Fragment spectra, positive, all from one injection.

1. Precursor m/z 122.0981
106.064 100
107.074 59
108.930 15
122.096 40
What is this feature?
Tentative composition C8H12N+. It comes off at 7.9 min.
Ranked candidates for C8H11N [M+H]+: N,N-Dimethylaniline, CN(C)c1ccccc1: 0.48; none of these: 0.52
Peak formulas, by exact mass: 122.096 precursor; 106.064 C7H8N+ (CH4 lost)

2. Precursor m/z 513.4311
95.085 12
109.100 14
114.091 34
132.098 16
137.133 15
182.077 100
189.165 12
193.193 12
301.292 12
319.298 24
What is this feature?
Tentative composition C29H57N2O5+. It comes off at 7.8 min.

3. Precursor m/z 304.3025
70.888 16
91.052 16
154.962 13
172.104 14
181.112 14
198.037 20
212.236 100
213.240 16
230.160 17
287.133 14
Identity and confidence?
Ion formula C21H38N+; adduct and structure open. Some main peaks are unassigned, so the spectrum may be mixed. It comes off at 7.7 min.

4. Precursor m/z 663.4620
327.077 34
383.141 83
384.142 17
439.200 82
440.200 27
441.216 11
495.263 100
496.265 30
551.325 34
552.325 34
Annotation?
Tentatively Tris(2,4-di-tert-butylphenyl)phosphate, CC(C)(C)c1ccc(OP(=O)(Oc2ccc(C(C)(C)C)cc2C(C)(C)C)Oc2ccc(C(C)(C)C)cc2C(C)(C)C)c(C(C)(C)C)c1 (C42H63O4P, [M+H]+). Class: Organic phosphoric acids and derivatives. It comes off at 7.6 min.
Ranked candidates for C42H63O4P [M+H]+: Tris(2,4-di-tert-butylphenyl)phosphate, CC(C)(C)c1ccc(OP(=O)(Oc2ccc(C(C)(C)C)cc2C(C)(C)C)Oc2ccc(C(C)(C)C)cc2C(C)(C)C)c(C(C)(C)C)c1: 0.54; none of these: 0.46
Peak formulas, by exact mass: 551.325 C34H48O4P+; 495.263 C30H40O4P+; 441.216 C26H34O4P+; 439.200 C26H32O4P+; 383.141 C22H24O4P+

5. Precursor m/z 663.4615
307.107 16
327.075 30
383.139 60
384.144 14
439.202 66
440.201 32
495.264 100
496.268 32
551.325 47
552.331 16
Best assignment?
Likely Tris(2,4-di-tert-butylphenyl)phosphate, CC(C)(C)c1ccc(OP(=O)(Oc2ccc(C(C)(C)C)cc2C(C)(C)C)Oc2ccc(C(C)(C)C)cc2C(C)(C)C)c(C(C)(C)C)c1 (C42H63O4P, [M+H]+). Class: Organic phosphoric acids and derivatives. It comes off at 7.9 min.
Ranked candidates for C42H63O4P [M+H]+: Tris(2,4-di-tert-butylphenyl)phosphate, CC(C)(C)c1ccc(OP(=O)(Oc2ccc(C(C)(C)C)cc2C(C)(C)C)Oc2ccc(C(C)(C)C)cc2C(C)(C)C)c(C(C)(C)C)c1: 0.81; none of these: 0.19
Peak formulas, by exact mass: 551.325 C34H48O4P+; 495.264 C30H40O4P+; 439.202 C26H32O4P+; 383.139 C22H24O4P+; 327.075 C18H16O4P+; 307.107 C16H20O4P+

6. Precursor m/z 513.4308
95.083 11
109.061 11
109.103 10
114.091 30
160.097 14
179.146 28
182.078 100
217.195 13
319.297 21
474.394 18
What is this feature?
Ion formula C29H57N2O5+; adduct and structure open. Some main peaks are unassigned, so the spectrum may be mixed. It comes off at 7.8 min.

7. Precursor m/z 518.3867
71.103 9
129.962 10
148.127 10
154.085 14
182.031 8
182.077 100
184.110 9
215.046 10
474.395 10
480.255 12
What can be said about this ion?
Likely Orlistat, CCCCCCCCCCCC(CC1OC(=O)C1CCCCCC)OC(=O)C(CC(C)C)NC=O or a close isomer (C29H53NO5, [M+Na]+). It comes off at 7.8 min.
Ranked candidates for C29H53NO5 [M+Na]+: CCCCCCCCCCCC(CC1OC(=O)C1CCCCCC)OC(=O)C(NC=O)C(C)CC: 0.20; Orlistat, CCCCCCCCCCCC(CC1OC(=O)C1CCCCCC)OC(=O)C(CC(C)C)NC=O: 0.11; CCCCCCCCCCCC(CC1OC(=O)C1CCCCCC)OC(=O)C(NC(C)=O)C(C)C: 0.07; CCCCCCCCCCCC1CC(OC(=O)C(CC(C)C)NC=O)C(CCCCCC)C(=O)O1: 0.05; CCCCCCCCCC(CC1OC(=O)C1CCCCCCCC)OC(=O)C(CC(C)C)NC=O: 0.04; none of these: 0.53
Peak formulas, by exact mass: 474.395 C28H53NNaO3+ (CO2 lost); 182.077 C7H13NNaO3+; 154.085 C8H12NO2+

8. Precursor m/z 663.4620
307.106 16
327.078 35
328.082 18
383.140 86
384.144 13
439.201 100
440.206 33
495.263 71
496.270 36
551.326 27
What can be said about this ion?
Likely Tris(2,4-di-tert-butylphenyl)phosphate, CC(C)(C)c1ccc(OP(=O)(Oc2ccc(C(C)(C)C)cc2C(C)(C)C)Oc2ccc(C(C)(C)C)cc2C(C)(C)C)c(C(C)(C)C)c1 (C42H63O4P, [M+H]+). Class: Organic phosphoric acids and derivatives. It comes off at 7.6 min.
Ranked candidates for C42H63O4P [M+H]+: Tris(2,4-di-tert-butylphenyl)phosphate, CC(C)(C)c1ccc(OP(=O)(Oc2ccc(C(C)(C)C)cc2C(C)(C)C)Oc2ccc(C(C)(C)C)cc2C(C)(C)C)c(C(C)(C)C)c1: 0.80; none of these: 0.20
Peak formulas, by exact mass: 551.326 C34H48O4P+; 495.263 C30H40O4P+; 439.201 C26H32O4P+; 383.140 C22H24O4P+; 307.106 C16H20O4P+

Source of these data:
Instrument: maXis
Study design: A library of known pharmacologically active compounds was pooled by plate row and analysed by LC-MS/MS to build reference spectra for a spectral library. Each run holds a pool of compounds from one library stock plate, with no biological comparison.
Dose: 10 µM
Extract: methanol
Run type: standard
Project: NIH Pharmacologically Active Library
